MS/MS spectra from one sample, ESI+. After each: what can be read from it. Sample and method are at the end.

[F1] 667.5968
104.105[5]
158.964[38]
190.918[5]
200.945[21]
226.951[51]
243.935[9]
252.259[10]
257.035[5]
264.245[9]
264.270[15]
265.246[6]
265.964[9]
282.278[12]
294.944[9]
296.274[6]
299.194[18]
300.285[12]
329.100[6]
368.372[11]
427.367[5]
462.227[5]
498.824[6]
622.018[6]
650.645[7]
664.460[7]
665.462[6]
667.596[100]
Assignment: Ion formula probably C43H80NaO3+. Another ion of the same compound would help confirm this. Some main peaks are unassigned, so the spectrum may be mixed. tR 12.1 min.

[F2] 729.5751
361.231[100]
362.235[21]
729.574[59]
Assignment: Ranked ion formulas (unconfirmed): C40H83NaO7P+, score 0.10; C44H77N2O6+, score 0.09. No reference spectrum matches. tR 11.9 min.

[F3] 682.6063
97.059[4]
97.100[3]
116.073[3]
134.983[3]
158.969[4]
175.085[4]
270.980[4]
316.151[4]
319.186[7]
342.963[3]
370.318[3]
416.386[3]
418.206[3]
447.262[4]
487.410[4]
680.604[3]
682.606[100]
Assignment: Ion formula probably C45H80NO3+. Another ion of the same compound would help confirm this. tR 11.6 min.

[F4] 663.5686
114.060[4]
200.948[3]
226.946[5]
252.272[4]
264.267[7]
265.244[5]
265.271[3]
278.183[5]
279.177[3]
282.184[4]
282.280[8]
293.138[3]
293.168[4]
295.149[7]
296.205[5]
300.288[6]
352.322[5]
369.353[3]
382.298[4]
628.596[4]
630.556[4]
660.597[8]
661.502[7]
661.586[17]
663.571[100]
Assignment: Ion formula probably C45H75O3+. Another ion of the same compound would help confirm this. tR 10.9 min.

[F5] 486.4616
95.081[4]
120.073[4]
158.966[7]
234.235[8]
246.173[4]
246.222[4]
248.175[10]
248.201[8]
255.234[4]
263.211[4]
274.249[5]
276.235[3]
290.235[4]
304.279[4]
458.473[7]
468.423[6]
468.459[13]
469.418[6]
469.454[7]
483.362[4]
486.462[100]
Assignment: Ion formula probably C33H60NO+. A better scan would help confirm this. tR 10.9 min.

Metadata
Source given for the study: animalia
Instrument: maXis
Preparation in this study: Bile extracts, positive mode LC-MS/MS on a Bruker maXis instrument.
Method: positive mode LC-MS/MS, maXis
Material: bile
Data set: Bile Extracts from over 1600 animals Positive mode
